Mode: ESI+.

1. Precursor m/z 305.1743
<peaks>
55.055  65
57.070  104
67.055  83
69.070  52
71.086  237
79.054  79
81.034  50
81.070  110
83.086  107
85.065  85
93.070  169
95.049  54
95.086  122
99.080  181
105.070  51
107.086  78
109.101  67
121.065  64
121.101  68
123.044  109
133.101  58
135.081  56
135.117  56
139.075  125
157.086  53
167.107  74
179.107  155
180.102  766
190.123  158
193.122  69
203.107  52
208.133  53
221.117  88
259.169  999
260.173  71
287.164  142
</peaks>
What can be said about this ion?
Likely formula C18H24O4 ([M+H]+, ion C18H25O4+). Retention 4.9 min.
Chance of each structure for C18H24O4 [M+H]+: 2,3-di(hexanoyl)cyclohexa-2,5-diene-1,4-dione, CCCCCC(=O)C1=C(C(=O)CCCCC)C(=O)C=CC1=O, p=6%; prosolanapyrone II, CC=CC=CCCCCC=Cc1cc(OC)c(CO)c(=O)o1, p=4%; CCC(C1CCc2cc(OC)ccc2C1=O)C(C)(C)C(=O)O, p=3%; not listed, p=87%
Peak formulas, by exact mass: 55.055 C4H7+; 57.070 C4H9+; 67.055 C5H7+; 69.070 C5H9+; 71.086 C5H11+; 79.054 C6H7+; 81.034 C5H5O+; 81.070 C6H9+; 83.086 C6H11+; 85.065 C5H9O+; 93.070 C7H9+; 95.049 C6H7O+; 95.086 C7H11+; 99.080 C6H11O+; 105.070 C8H9+; 107.086 C8H11+ (loss of C10H14O4); 109.101 C8H13+ (loss of C10H12O4); 121.065 C8H9O+ (loss of C10H16O3); 123.044 C7H7O2+ (loss of C11H18O2); 133.101 C10H13+ (loss of C8H12O4); 135.081 C9H11O+ (loss of C9H14O3); 135.117 C10H15+ (loss of C8H10O4); 139.075 C8H11O2+ (loss of C10H14O2); 157.086 C8H13O3+ (loss of C10H12O); 167.107 C10H15O2+ (loss of C8H10O2); 179.107 C11H15O2+ (loss of C7H10O2); 193.122 C12H17O2+ (loss of C6H8O2); 203.107 C13H15O2+ (loss of C5H10O2); 221.117 C13H17O3+ (loss of C5H8O); 259.169 C17H23O2+ (loss of CH2O2); 287.164 C18H23O3+ (loss of H2O)

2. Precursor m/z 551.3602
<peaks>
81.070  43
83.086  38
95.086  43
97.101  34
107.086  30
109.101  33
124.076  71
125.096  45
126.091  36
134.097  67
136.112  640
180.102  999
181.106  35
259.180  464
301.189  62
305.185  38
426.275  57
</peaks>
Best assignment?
By mass alone: 136.112 C9H14N+, 134.097 C9H12N+. No confident formula. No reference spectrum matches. Retention 4.9 min.

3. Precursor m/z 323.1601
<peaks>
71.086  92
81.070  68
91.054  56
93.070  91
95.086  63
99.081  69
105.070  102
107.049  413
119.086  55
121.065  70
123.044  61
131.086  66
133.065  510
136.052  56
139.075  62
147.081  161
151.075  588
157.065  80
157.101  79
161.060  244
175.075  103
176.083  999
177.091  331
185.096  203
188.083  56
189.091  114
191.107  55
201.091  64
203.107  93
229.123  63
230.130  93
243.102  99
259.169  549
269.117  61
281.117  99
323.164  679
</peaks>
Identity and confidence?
By mass alone: 157.101 C12H13+, 131.086 C10H11+, 119.086 C9H11+, 105.070 C8H9+, 95.086 C7H11+, 93.070 C7H9+, 91.054 C7H7+, 81.070 C6H9+, 71.086 C5H11+. No confident formula. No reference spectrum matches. Retention 4.9 min.

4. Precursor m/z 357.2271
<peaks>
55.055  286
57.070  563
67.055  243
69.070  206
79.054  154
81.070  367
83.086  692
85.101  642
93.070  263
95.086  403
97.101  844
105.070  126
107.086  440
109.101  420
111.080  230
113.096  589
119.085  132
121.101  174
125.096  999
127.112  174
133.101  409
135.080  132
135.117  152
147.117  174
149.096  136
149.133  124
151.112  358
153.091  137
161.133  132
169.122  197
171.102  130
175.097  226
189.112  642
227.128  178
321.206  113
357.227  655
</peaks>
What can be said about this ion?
Best ion formula, uncertain: C19H33O6+. The call may need more than this one scan. Retention 4.8 min.
Peak formulas, by exact mass: 55.055 C4H7+; 57.070 C4H9+; 67.055 C5H7+; 69.070 C5H9+; 79.054 C6H7+; 81.070 C6H9+; 83.086 C6H11+; 85.101 C6H13+; 93.070 C7H9+; 95.086 C7H11+; 97.101 C7H13+; 105.070 C8H9+; 107.086 C8H11+; 109.101 C8H13+; 111.080 C7H11O+; 113.096 C7H13O+; 119.085 C9H11+; 127.112 C8H15O+; 133.101 C10H13+; 135.080 C9H11O+; 135.117 C10H15+; 147.117 C11H15+; 149.096 C10H13O+; 149.133 C11H17+; 151.112 C10H15O+; 153.091 C9H13O2+; 161.133 C12H17+ (loss of C7H16O6); 169.122 C10H17O2+ (loss of C9H16O4); 171.102 C9H15O3+ (loss of C10H18O3); 175.097 C8H15O4+ (loss of C11H18O2); 189.112 C9H17O4+ (loss of C10H16O2); 227.128 C12H19O4+ (loss of C7H14O2); 321.206 C19H29O4+ (loss of 2 H2O); 357.227 C19H33O6+ (precursor)

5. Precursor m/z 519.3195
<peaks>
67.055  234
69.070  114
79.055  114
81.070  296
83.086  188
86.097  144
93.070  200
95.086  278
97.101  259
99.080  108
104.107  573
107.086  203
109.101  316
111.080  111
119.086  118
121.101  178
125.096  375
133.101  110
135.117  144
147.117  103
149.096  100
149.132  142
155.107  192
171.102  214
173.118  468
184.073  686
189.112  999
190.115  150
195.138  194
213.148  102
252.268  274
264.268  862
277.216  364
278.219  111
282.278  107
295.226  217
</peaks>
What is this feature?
By mass alone: 149.132 C11H17+, 147.117 C11H15+, 135.117 C10H15+, 133.101 C10H13+, 119.086 C9H11+, 109.101 C8H13+, 107.086 C8H11+, 104.107 C5H14NO+, 97.101 C7H13+, 95.086 C7H11+, 93.070 C7H9+, 86.097 C5H12N+, 83.086 C6H11+, 81.070 C6H9+, 79.055 C6H7+, 69.070 C5H9+, 67.055 C5H7+. Possible markers: 104.107 (choline). No confident formula. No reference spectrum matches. Retention 4.9 min.

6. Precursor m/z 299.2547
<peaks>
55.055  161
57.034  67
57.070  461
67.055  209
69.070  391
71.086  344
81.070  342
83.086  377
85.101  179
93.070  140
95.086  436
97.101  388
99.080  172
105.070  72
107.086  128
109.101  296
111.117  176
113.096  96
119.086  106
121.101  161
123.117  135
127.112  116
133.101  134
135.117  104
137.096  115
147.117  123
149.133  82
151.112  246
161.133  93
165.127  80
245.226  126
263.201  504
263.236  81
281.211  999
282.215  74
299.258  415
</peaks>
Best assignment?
Likely formula C18H34O3 ([M+H]+, ion C18H35O3+). Retention 4.9 min.
Peak formulas, by exact mass: 55.055 C4H7+; 57.034 C3H5O+; 57.070 C4H9+; 67.055 C5H7+; 69.070 C5H9+; 71.086 C5H11+; 81.070 C6H9+; 83.086 C6H11+; 85.101 C6H13+; 93.070 C7H9+; 95.086 C7H11+; 97.101 C7H13+; 99.080 C6H11O+; 105.070 C8H9+ (loss of C10H26O3); 107.086 C8H11+ (loss of C10H24O3); 109.101 C8H13+ (loss of C10H22O3); 111.117 C8H15+ (loss of C10H20O3); 113.096 C7H13O+ (loss of C11H22O2); 119.086 C9H11+ (loss of C9H24O3); 123.117 C9H15+ (loss of C9H20O3); 127.112 C8H15O+ (loss of C10H20O2); 133.101 C10H13+ (loss of C8H22O3); 135.117 C10H15+ (loss of C8H20O3); 137.096 C9H13O+ (loss of C9H22O2); 147.117 C11H15+ (loss of C7H20O3); 149.133 C11H17+ (loss of C7H18O3); 151.112 C10H15O+ (loss of C8H20O2); 161.133 C12H17+ (loss of C6H18O3); 245.226 C18H29+ (loss of 3 H2O); 263.236 C18H31O+ (loss of 2 H2O); 299.258 C18H35O3+ (precursor)

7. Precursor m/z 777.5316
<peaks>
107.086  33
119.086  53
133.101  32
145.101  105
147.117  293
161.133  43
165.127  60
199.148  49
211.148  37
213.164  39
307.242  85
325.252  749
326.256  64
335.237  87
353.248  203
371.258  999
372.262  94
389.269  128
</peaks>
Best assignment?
Best ion formula, uncertain: C48H73O8+. Retention 4.8 min.
Peak formulas, by exact mass: 119.086 C9H11+; 145.101 C11H13+; 147.117 C11H15+; 161.133 C12H17+; 165.127 C11H17O+; 199.148 C15H19+; 307.242 C23H31+; 325.252 C23H33O+; 335.237 C24H31O+; 353.248 C24H33O2+; 371.258 C24H35O3+; 389.269 C24H37O4+

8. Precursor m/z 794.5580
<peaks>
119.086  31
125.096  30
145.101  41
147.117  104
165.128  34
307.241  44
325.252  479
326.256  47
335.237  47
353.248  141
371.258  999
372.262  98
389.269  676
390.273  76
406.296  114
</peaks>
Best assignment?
Likely formula C24H36O4 ([2M+NH4]+, ion C48H76NO8+). Likely class: Steroids and steroid derivatives. Another ion of the same compound would help confirm this. Retention 4.8 min.
Peak formulas, by exact mass: 145.101 C11H13+; 147.117 C11H15+; 307.241 C23H31+; 325.252 C23H33O+; 335.237 C24H31O+; 353.248 C24H33O2+; 371.258 C24H35O3+; 389.269 C24H37O4+; 406.296 C24H40NO4+

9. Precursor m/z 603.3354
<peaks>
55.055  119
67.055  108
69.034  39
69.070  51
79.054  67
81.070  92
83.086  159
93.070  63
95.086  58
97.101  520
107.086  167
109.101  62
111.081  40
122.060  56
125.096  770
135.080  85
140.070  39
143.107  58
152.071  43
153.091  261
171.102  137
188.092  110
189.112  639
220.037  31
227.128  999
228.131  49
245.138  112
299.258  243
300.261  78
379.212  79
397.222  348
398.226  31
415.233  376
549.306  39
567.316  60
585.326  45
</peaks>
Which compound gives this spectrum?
Best ion formula, uncertain: C30H51O12+. Retention 4.9 min.
Peak formulas, by exact mass: 55.055 C4H7+; 67.055 C5H7+; 69.070 C5H9+; 79.054 C6H7+; 81.070 C6H9+; 83.086 C6H11+; 93.070 C7H9+; 95.086 C7H11+; 97.101 C7H13+; 107.086 C8H11+; 109.101 C8H13+; 111.081 C7H11O+; 135.080 C9H11O+; 143.107 C8H15O2+; 153.091 C9H13O2+; 171.102 C9H15O3+; 189.112 C9H17O4+; 227.128 C12H19O4+; 245.138 C12H21O5+; 299.258 C18H35O3+; 379.212 C21H31O6+; 397.222 C21H33O7+; 415.233 C21H35O8+ (loss of C9H16O4); 567.316 C30H47O10+ (loss of 2 H2O); 585.326 C30H49O11+ (loss of H2O)

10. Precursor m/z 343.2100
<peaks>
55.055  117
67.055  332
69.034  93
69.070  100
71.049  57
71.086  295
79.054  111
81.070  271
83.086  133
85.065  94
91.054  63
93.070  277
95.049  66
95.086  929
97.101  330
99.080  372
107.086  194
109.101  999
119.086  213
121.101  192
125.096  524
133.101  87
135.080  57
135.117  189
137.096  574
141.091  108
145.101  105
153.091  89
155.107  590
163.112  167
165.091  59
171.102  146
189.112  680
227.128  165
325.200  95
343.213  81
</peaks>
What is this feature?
Likely formula C18H30O6 ([M+H]+, ion C18H31O6+). Retention 4.9 min.
Peak formulas, by exact mass: 55.055 C4H7+; 67.055 C5H7+; 69.034 C4H5O+; 69.070 C5H9+; 71.049 C4H7O+; 71.086 C5H11+; 79.054 C6H7+; 81.070 C6H9+; 83.086 C6H11+; 85.065 C5H9O+; 91.054 C7H7+; 93.070 C7H9+; 95.049 C6H7O+; 95.086 C7H11+; 97.101 C7H13+; 99.080 C6H11O+; 107.086 C8H11+; 109.101 C8H13+; 119.086 C9H11+; 133.101 C10H13+; 135.080 C9H11O+; 135.117 C10H15+; 137.096 C9H13O+; 141.091 C8H13O2+; 145.101 C11H13+ (loss of C7H18O6); 153.091 C9H13O2+ (loss of C9H18O4); 155.107 C9H15O2+ (loss of C9H16O4); 163.112 C11H15O+ (loss of C7H16O5); 165.091 C10H13O2+ (loss of C8H18O4); 171.102 C9H15O3+ (loss of C9H16O3); 189.112 C9H17O4+ (loss of C9H14O2); 227.128 C12H19O4+ (loss of C6H12O2); 325.200 C18H29O5+ (loss of H2O); 343.213 C18H31O6+ (precursor)

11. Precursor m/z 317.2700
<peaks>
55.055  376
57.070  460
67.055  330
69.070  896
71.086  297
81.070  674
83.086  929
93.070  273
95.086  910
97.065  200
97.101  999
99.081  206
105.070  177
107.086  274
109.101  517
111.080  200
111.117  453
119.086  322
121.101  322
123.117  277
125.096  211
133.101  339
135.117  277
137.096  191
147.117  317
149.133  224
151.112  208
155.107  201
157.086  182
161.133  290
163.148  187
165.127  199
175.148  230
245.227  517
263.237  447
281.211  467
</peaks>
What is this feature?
Likely 9,10-Dihydroxystearic acid, CCCCCCCCC(O)C(O)CCCCCCCC(=O)O or a close isomer (C18H36O4, [M+H]+). Likely class: Fatty Acyls. Retention 4.9 min.
Peak formulas, by exact mass: 55.055 C4H7+; 57.070 C4H9+; 67.055 C5H7+; 69.070 C5H9+; 71.086 C5H11+; 81.070 C6H9+; 83.086 C6H11+; 93.070 C7H9+; 95.086 C7H11+; 97.065 C6H9O+; 97.101 C7H13+; 99.081 C6H11O+; 105.070 C8H9+; 107.086 C8H11+; 109.101 C8H13+; 111.080 C7H11O+; 111.117 C8H15+; 119.086 C9H11+ (loss of C9H26O4); 123.117 C9H15+ (loss of C9H22O4); 133.101 C10H13+ (loss of C8H24O4); 135.117 C10H15+ (loss of C8H22O4); 137.096 C9H13O+ (loss of C9H24O3); 147.117 C11H15+ (loss of C7H22O4); 149.133 C11H17+ (loss of C7H20O4); 151.112 C10H15O+ (loss of C8H22O3); 155.107 C9H15O2+ (loss of C9H22O2); 157.086 C8H13O3+ (loss of C10H24O); 161.133 C12H17+ (loss of C6H20O4); 163.148 C12H19+ (loss of C6H18O4); 165.127 C11H17O+ (loss of C7H20O3); 245.227 C18H29+ (loss of H8O4); 263.237 C18H31O+ (loss of 3 H2O)

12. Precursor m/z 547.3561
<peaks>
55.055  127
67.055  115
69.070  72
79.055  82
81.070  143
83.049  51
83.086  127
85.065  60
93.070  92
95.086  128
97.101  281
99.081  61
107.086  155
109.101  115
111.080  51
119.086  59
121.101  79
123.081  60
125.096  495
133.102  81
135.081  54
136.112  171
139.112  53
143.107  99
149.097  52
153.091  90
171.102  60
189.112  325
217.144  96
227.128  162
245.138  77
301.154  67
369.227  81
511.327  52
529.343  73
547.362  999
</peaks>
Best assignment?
Best ion formula, uncertain: C30H52NaO7+. The call may need more than this one scan. Retention 4.9 min.
Peak formulas, by exact mass: 55.055 C4H7+; 67.055 C5H7+; 69.070 C5H9+; 79.055 C6H7+; 81.070 C6H9+; 83.049 C5H7O+; 83.086 C6H11+; 85.065 C5H9O+; 93.070 C7H9+; 95.086 C7H11+; 97.101 C7H13+; 99.081 C6H11O+; 107.086 C8H11+; 109.101 C8H13+; 111.080 C7H11O+; 119.086 C9H11+; 123.081 C8H11O+; 133.102 C10H13+; 135.081 C9H11O+; 139.112 C9H15O+; 143.107 C8H15O2+; 149.097 C10H13O+; 153.091 C9H13O2+; 171.102 C9H15O3+; 189.112 C9H17O4+; 217.144 C11H21O4+; 227.128 C12H19O4+; 245.138 C12H21O5+; 547.362 C30H52NaO7+ (precursor)

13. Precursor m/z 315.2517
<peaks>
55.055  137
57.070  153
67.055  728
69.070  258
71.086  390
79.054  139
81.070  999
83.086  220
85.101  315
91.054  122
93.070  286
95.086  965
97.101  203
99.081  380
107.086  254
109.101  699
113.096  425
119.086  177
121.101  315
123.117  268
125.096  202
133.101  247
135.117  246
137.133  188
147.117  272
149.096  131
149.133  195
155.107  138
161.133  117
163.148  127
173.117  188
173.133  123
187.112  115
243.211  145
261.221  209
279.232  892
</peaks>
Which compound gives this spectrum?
Likely formula C18H34O4 ([M+H]+, ion C18H35O4+). Likely class: Fatty Acyls. Retention 4.8 min.
Peak formulas, by exact mass: 55.055 C4H7+; 57.070 C4H9+; 67.055 C5H7+; 69.070 C5H9+; 71.086 C5H11+; 79.054 C6H7+; 81.070 C6H9+; 83.086 C6H11+; 85.101 C6H13+; 91.054 C7H7+; 93.070 C7H9+; 95.086 C7H11+; 97.101 C7H13+; 99.081 C6H11O+; 107.086 C8H11+; 109.101 C8H13+; 113.096 C7H13O+; 119.086 C9H11+ (loss of C9H24O4); 123.117 C9H15+ (loss of C9H20O4); 133.101 C10H13+ (loss of C8H22O4); 135.117 C10H15+ (loss of C8H20O4); 137.133 C10H17+ (loss of C8H18O4); 147.117 C11H15+ (loss of C7H20O4); 149.096 C10H13O+ (loss of C8H22O3); 149.133 C11H17+ (loss of C7H18O4); 155.107 C9H15O2+ (loss of C9H20O2); 161.133 C12H17+ (loss of C6H18O4); 163.148 C12H19+ (loss of C6H16O4); 173.117 C9H17O3+ (loss of C9H18O); 173.133 C13H17+ (loss of C5H18O4); 243.211 C18H27+ (loss of H8O4); 261.221 C18H29O+ (loss of 3 H2O); 279.232 C18H31O2+ (loss of 2 H2O)

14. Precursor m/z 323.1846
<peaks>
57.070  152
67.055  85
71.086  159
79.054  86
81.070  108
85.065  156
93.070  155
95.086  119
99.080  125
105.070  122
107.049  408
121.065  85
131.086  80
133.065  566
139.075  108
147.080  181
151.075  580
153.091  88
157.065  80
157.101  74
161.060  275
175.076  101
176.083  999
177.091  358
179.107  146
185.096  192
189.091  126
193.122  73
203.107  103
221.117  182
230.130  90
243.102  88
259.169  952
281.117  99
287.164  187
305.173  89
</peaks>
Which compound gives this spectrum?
Best ion formula, uncertain: C16H28NaO5+. Another ion of the same compound would help confirm this. Retention 4.9 min.
Peak formulas, by exact mass: 57.070 C4H9+; 67.055 C5H7+; 71.086 C5H11+; 79.054 C6H7+; 81.070 C6H9+; 85.065 C5H9O+; 93.070 C7H9+; 95.086 C7H11+; 99.080 C6H11O+; 105.070 C8H9+; 107.049 C7H7O+; 121.065 C8H9O+; 131.086 C10H11+ (loss of C6H17NaO5); 133.065 C9H9O+ (loss of C7H19NaO4); 139.075 C8H11O2+ (loss of C8H17NaO3); 147.080 C10H11O+ (loss of C6H17NaO4); 151.075 C9H11O2+ (loss of C7H17NaO3); 153.091 C9H13O2+ (loss of C7H15NaO3); 157.065 C11H9O+ (loss of C5H19NaO4); 157.101 C12H13+ (loss of C4H15NaO5); 161.060 C10H9O2+ (loss of C6H19NaO3); 175.076 C11H11O2+ (loss of C5H17NaO3); 176.083 C11H12O2+•; 177.091 C11H13O2+ (loss of C5H15NaO3); 179.107 C11H15O2+ (loss of C5H13NaO3); 185.096 C13H13O+ (loss of C3H15NaO4); 193.122 C12H17O2+ (loss of C4H11NaO3); 203.107 C13H15O2+ (loss of C3H13NaO3); 221.117 C13H17O3+ (loss of C3H11NaO2); 305.173 C16H26NaO4+ (loss of H2O)

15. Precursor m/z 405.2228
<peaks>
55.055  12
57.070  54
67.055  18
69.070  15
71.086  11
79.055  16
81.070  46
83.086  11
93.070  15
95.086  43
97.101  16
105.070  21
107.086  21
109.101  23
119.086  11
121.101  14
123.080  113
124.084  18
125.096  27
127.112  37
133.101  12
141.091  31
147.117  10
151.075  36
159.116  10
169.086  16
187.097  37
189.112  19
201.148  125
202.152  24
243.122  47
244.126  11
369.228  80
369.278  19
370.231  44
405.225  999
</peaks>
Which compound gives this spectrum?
By mass alone: 159.116 C12H15+, 147.117 C11H15+, 133.101 C10H13+, 119.086 C9H11+, 109.101 C8H13+, 107.086 C8H11+, 105.070 C8H9+, 97.101 C7H13+, 95.086 C7H11+, 93.070 C7H9+, 83.086 C6H11+, 81.070 C6H9+, 79.055 C6H7+, 71.086 C5H11+, 69.070 C5H9+, 67.055 C5H7+, 57.070 C4H9+, 55.055 C4H7+. Candidate ion formulas, none certain: C21H34NaO6+, score 0.08. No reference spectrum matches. Retention 4.9 min.

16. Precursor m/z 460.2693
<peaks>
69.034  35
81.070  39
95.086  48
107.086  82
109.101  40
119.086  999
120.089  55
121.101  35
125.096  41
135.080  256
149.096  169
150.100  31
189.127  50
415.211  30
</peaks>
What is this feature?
Likely formula C26H34O6 ([M+NH4]+, ion C26H38NO6+). Retention 4.8 min.
Peak formulas, by exact mass: 95.086 C7H11+; 107.086 C8H11+; 109.101 C8H13+; 119.086 C9H11+; 135.080 C9H11O+; 149.096 C10H13O+; 189.127 C13H17O+

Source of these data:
Species: Homo sapiens
Instrument: Q Exactive
Preparation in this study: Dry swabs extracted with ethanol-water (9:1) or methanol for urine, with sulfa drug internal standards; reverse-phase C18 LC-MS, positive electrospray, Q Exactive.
Clinical group: healthy
Material: feces
Method: C18 positive ESI, Q Exactive
Extract: ethanol-water (9:1)
Data set: Amerindians UrbanizationGradient
